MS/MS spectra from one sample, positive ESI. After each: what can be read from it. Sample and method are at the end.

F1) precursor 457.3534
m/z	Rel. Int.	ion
311.294	999	C20H39O2+
457.353	397	C26H49O6+ (precursor)
312.298	139
99.041	39
133.075	30
160.087	29
127.921	28
159.809	28
81.071	27
336.297	27
183.101	26
356.952	23
395.383	23
269.211	20
Which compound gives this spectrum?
Best ion formula, uncertain: C26H49O6+. A better scan would help confirm this. (p = 0.84). Retention 484 s.

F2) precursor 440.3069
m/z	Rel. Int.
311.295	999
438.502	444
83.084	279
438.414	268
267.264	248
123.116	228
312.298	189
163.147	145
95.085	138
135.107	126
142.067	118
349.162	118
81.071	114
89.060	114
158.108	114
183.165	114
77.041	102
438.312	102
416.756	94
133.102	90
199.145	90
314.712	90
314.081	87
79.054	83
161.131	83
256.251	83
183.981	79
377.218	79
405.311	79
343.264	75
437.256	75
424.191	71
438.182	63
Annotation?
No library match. No confident formula. Fragments with one fitting formula: 163.147 C12H19+, 123.116 C9H15+, 95.085 C7H11+, 89.060 C4H9O2+, 79.054 C6H7+. Retention 479 s.

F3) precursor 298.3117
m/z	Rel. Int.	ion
298.311	999	C19H40NO+ (precursor)
256.262	194	C16H34NO+ (C3H6 lost)
256.227	46
283.181	41
257.267	34
238.246	28
What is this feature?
C19H40NO+; most likely C19H39NO as [M+H]+. No structure assigned. (p = 0.79). Retention 479 s.
Ranked candidates for C19H39NO [M+H]+: Hexadecanoic acid propylamide, CCCCCCCCCCCCCCCC(=O)NCCC, p=0.16; Palmitoylisopropylamide, CCCCCCCCCCCCCCCC(=O)NC(C)C, p=0.05; none of these, p=0.79

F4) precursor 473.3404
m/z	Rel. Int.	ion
311.296	999	C20H39O2+
133.087	235
89.060	210
312.298	190
177.113	122
313.303	39
87.044	37
267.269	32
221.139	31
134.092	28
227.201	25
90.063	25
117.093	24
What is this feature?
Best ion formula, uncertain: C28H45N2O4+. A better scan would help confirm this. (p = 0.50). Retention 476 s.

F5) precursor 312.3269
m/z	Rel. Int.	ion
312.325	999	C20H42NO+ (precursor)
88.075	83	C4H10NO+
97.100	30	C7H13+
310.315	25
110.104	21
175.819	21
239.053	18
What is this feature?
Best ion formula, uncertain: C20H42NO+. (p = 0.85). Retention 484 s.

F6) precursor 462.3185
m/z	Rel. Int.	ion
283.263	999	C18H35O2+
311.295	942	C20H39O2+
312.301	148
267.272	137
89.060	88
95.085	85	C7H11+
166.093	75
227.200	72	C14H27O2+
97.101	71	C7H13+
329.690	53
85.103	51
284.269	50
138.134	47
263.850	47
329.194	43
88.049	41
133.087	41
81.070	40
137.136	38
215.787	35
240.129	35
89.041	34
175.099	34
177.110	32
450.483	32
357.333	31
85.093	29
225.036	29
403.426	29
111.115	28
239.139	28
313.297	28
443.393	28
83.087	25
Annotation?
Best ion formula, uncertain: C27H44NO5+. A better scan would help confirm this. (p = 0.83). Retention 478 s.
Ranked candidates for C27H40O5 [M+NH4]+: Nummularogenin, CC1CCC2(OC1)OC1CC3C4CCC5CC(O)C(=O)CC5(C)C4CC(=O)C3(C)C1C2C, p=0.10; CC1CCC2(OC1)OC1CC3C4CCC5CC(O)CCC5(C)C4C(=O)C(=O)C3(C)C1C2C, p=0.07; CC1COC2(OC3CC4C5CCC6CC(O)CCC6(C)C5CC(=O)C4(C)C3C2C)C(=O)C1, p=0.06; Kammogenin, CC1CCC2(OC1)OC1CC3C4CC=C5CC(O)C(O)CC5(C)C4CC(=O)C3(C)C1C2C, p=0.05; CC1CCC2(OC1)OC1CC3C4CCC5=CC(O)C(O)CC5(C)C4CC(=O)C3(C)C1C2C, p=0.03; none of these, p=0.69

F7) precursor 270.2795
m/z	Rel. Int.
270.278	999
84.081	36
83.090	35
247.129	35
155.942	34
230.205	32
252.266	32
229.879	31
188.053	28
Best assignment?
Ion formula C17H36NO+; adduct and structure open. Retention 488 s.

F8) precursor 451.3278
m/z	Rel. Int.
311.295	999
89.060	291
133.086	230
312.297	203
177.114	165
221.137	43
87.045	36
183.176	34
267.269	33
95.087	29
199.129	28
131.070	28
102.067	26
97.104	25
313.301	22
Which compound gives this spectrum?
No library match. Candidate ion formulas, none certain: C23H47O8+, score 0.29. Fragments with one fitting formula: 89.060 C4H9O2+. Retention 477 s.

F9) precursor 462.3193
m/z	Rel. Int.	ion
311.295	999	C20H39O2+
133.086	240
267.267	217	C18H35O+
89.061	216
312.298	180
95.089	119
313.304	102
83.087	50
199.123	50
90.064	49
123.116	49	C9H15+
109.102	48	C8H13+
227.205	46
239.148	46
83.051	43
438.718	42
151.099	41
81.071	40
210.105	40
91.074	37
127.099	37
221.134	34
85.104	33
97.101	33
124.083	33
141.165	31
345.274	31
96.087	30
251.286	30
156.176	29
330.187	29
306.991	28
161.114	27
242.280	27
437.233	26
Annotation?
Best ion formula, uncertain: C27H44NO5+. A better scan would help confirm this. (p = 0.78). Retention 477 s.
Ranked candidates for C27H40O5 [M+NH4]+: Kammogenin, CC1CCC2(OC1)OC1CC3C4CC=C5CC(O)C(O)CC5(C)C4CC(=O)C3(C)C1C2C, p=0.14; CC1CCC2(OC1)OC1CC3C4CCC5CC(O)CCC5(C)C4C(=O)C(=O)C3(C)C1C2C, p=0.10; CC1COC2(OC3CC4C5CCC6CC(O)CCC6(C)C5CC(=O)C4(C)C3C2C)C(=O)C1, p=0.06; Nummularogenin, CC1CCC2(OC1)OC1CC3C4CCC5CC(O)C(=O)CC5(C)C4CC(=O)C3(C)C1C2C, p=0.06; none of these, p=0.64

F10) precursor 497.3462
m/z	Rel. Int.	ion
311.294	999	C20H39O2+
497.345	553	C26H50NaO7+ (precursor)
133.087	182
312.299	168
89.061	134
177.114	125
495.318	87
494.312	45
155.102	38
221.138	27
199.130	25
Which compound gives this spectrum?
Best ion formula, uncertain: C26H50NaO7+. This ion alone may not settle the call. (p = 0.69). Retention 473 s.

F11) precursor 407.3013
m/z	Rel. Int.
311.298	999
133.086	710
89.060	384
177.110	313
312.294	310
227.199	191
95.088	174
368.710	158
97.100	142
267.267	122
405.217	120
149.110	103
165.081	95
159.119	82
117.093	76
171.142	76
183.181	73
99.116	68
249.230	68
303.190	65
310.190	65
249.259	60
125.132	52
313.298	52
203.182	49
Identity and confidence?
Best ion formula, uncertain: C21H43O7+. A better scan would help confirm this. Retention 479 s.

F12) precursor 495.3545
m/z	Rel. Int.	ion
311.295	999	C20H39O2+
133.086	301
312.298	250
89.061	225
177.112	164
221.138	63
155.099	32
267.271	29
309.196	28
199.127	26
134.091	25
87.045	24
175.096	21
178.118	21
313.301	20
Annotation?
Best ion formula, uncertain: C24H52N2O6P+. A better scan would help confirm this. (p = 0.80). Retention 474 s.

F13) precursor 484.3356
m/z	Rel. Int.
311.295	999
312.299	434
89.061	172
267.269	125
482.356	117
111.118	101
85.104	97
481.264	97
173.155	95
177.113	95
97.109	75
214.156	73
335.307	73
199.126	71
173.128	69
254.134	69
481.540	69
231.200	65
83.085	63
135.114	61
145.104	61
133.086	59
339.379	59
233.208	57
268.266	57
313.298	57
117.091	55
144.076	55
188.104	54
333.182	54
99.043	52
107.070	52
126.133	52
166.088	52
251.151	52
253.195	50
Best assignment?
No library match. No confident formula. Fragments with one fitting formula: 144.076 C5H10N3O2+, 117.091 C6H13O2+, 107.070 C4H11O3+, 83.085 C6H11+. Retention 474 s.

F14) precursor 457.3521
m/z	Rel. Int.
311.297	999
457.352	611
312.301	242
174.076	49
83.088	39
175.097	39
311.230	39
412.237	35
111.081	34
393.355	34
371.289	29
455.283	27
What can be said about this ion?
Best ion formula, uncertain: C26H49O6+. A better scan would help confirm this. Retention 485 s.

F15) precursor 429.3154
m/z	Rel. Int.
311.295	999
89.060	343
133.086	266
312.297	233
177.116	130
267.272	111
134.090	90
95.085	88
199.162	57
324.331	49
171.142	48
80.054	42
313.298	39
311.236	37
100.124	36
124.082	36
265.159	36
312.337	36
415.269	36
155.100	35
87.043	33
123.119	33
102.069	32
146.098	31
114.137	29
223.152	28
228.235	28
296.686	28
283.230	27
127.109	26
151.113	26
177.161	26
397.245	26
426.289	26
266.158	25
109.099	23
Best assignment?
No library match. No confident formula. Fragments with one fitting formula: 95.085 C7H11+, 89.060 C4H9O2+. Retention 478 s.

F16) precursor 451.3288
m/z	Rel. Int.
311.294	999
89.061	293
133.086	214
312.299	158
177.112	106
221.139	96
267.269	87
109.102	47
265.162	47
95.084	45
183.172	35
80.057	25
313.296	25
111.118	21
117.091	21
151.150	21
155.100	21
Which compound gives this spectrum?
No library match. Candidate ion formulas, none certain: C23H47O8+, score 0.09. Retention 478 s.

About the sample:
Organism or sample type: Homo sapiens
Instrument: maXis
Study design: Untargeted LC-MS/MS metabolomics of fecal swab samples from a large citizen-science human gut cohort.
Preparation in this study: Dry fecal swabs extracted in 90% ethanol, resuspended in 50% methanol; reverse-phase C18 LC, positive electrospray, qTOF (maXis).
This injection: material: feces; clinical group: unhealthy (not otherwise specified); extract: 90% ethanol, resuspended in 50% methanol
Study: AmericanGut3K dataset
Accession: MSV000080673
